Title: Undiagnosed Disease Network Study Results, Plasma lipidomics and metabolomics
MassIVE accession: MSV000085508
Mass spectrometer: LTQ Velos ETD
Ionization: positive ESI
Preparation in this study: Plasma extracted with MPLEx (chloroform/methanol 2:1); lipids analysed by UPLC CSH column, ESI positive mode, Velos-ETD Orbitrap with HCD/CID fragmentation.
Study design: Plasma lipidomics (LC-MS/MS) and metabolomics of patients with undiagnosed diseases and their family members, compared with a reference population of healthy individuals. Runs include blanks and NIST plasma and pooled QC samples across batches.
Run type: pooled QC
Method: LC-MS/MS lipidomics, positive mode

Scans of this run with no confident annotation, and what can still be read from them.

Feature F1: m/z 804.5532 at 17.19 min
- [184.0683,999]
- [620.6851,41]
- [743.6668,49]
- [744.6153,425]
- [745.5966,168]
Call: Ion formula probably C46H79NO8P+. Much of the strong signal is not assigned to this ion.

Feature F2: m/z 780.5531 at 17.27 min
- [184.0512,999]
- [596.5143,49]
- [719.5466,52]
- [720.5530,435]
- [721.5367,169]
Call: Ion formula probably C44H79NO8P+. Confidence 0.85.
Annotated peaks: 184.0512 C12H8O2+•

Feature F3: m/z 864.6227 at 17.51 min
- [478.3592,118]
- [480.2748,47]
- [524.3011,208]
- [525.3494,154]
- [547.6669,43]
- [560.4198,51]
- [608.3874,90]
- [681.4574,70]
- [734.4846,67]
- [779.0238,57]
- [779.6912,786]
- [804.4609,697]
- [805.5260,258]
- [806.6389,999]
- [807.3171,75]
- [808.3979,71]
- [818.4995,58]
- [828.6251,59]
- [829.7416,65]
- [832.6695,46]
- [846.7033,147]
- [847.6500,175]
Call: Ion formula probably C46H90NO11S+. A better scan would help confirm this.

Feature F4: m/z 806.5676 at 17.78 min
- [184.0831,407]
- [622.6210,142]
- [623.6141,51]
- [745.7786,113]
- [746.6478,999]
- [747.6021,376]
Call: Ion formula probably C46H81NO8P+. A better scan would help confirm this. Much of the strong signal is not assigned to this ion.

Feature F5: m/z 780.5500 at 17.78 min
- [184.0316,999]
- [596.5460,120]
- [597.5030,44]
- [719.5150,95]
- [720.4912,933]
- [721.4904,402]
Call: The ion is C44H79NO8P+. A better scan would help confirm this.

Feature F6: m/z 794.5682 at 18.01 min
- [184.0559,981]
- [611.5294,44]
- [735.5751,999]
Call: Ion formula probably C45H81NO8P+. A better scan would help confirm this.

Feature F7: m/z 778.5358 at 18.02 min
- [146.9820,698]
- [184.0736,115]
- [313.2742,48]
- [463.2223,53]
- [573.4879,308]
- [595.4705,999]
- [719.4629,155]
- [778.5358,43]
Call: Ion formula probably C42H78NNaO8P+. Likely class: Glycerophospholipids. Confidence 0.51.
Annotated peaks: 146.9820 C2H5NaO4P+; 313.2742 C19H37O3+; 463.2223 C23H37NaO6P+; 719.4629 C39H69NaO8P+ (C3H9N lost); 778.5358 C42H78NNaO8P+ precursor

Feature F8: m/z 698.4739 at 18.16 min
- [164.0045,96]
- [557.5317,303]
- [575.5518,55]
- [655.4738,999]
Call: The ion is C36H70NNaO8P+. A better scan would help confirm this.

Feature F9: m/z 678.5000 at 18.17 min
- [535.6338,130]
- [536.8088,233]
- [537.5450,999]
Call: Reads as inorganic or metal-containing ion. A better scan would help confirm this. Confidence 0.78.

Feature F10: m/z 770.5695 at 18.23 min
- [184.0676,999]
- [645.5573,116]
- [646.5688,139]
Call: The ion is C43H81NO8P+. Much of the strong signal is not assigned to this ion.

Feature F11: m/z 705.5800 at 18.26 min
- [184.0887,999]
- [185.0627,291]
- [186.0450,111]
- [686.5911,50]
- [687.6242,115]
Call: Ion formula probably C40H82O7P+. A better scan would help confirm this. Confidence 0.77.
Annotated peaks: 184.0887 C13H12O+•; 186.0450 C8H11O3P+•

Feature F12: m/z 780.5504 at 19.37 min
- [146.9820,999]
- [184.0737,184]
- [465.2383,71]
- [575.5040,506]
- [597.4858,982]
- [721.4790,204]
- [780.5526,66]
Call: Likely formula C42H80NO8P ([M+Na]+, ion C42H80NNaO8P+). Likely class: Glycerophospholipids. Confidence 0.83.
Annotated peaks: 146.9820 C2H5NaO4P+; 465.2383 C23H39NaO6P+; 575.5040 C37H67O4+; 721.4790 C39H71NaO8P+ (C3H9N lost); 780.5526 C42H80NNaO8P+ precursor

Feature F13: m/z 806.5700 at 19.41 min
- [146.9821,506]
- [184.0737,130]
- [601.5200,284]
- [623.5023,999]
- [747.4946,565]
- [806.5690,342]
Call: Probably PC 36:3, C44H82NO8P, as [M+Na]+. Confidence 0.84.
Annotated peaks: 146.9821 C2H5NaO4P+; 601.5200 C39H69O4+; 747.4946 C41H73NaO8P+ (C3H9N lost); 806.5690 C44H82NNaO8P+ precursor

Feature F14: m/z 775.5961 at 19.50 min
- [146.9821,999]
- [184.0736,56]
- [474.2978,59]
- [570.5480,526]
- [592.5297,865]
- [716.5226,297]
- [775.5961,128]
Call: Ion formula probably C42H84N2O8P+. A better scan would help confirm this. Confidence 0.78.
Annotated peaks: 184.0736 C5H15NO4P+; 474.2978 C24H45NO6P+; 592.5297 C37H70NO4+; 716.5226 C39H75NO8P+ (C3H9N lost); 775.5961 C42H84N2O8P+ precursor

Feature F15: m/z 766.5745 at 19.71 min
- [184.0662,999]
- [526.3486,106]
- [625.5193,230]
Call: Ion formula probably C44H81NO7P+. A better scan would help confirm this.

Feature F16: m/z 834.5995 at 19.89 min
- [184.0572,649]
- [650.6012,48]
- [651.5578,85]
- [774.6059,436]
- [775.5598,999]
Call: Ion formula probably C48H85NO8P+. A better scan would help confirm this.

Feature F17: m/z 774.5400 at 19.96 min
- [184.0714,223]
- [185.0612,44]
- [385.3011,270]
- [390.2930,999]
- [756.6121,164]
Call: Ion formula probably C45H77NO7P+. A better scan would help confirm this. Confidence 0.74.

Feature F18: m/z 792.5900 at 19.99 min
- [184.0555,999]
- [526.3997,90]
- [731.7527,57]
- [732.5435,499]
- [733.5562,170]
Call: Ion formula probably C46H83NO7P+. Much of the strong signal is not assigned to this ion.

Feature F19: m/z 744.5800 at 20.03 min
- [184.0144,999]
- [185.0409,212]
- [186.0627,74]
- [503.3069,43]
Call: Ion formula probably C42H81NO7P+. The selected precursor is its M+2 isotope peak.

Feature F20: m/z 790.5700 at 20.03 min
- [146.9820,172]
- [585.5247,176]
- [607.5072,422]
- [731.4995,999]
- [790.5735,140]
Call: Likely formula C44H82NO7P ([M+Na]+, ion C44H82NNaO7P+). Likely class: Glycerophospholipids. Confidence 0.77.
Annotated peaks: 146.9820 C2H5NaO4P+; 585.5247 C39H69O3+; 731.4995 C41H73NaO7P+ (C3H9N lost); 790.5735 C44H82NNaO7P+ precursor

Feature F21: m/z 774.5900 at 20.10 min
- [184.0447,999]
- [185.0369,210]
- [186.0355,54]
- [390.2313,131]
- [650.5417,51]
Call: Ion formula probably C46H80NO8+.
Annotated peaks: 184.0447 C4H10NO7+

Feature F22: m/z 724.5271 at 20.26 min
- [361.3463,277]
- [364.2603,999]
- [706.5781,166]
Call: Ion formula probably C41H75NO7P+. Confidence 0.86.
Annotated peaks: 361.3463 C25H45O+; 364.2603 C18H39NO4P+
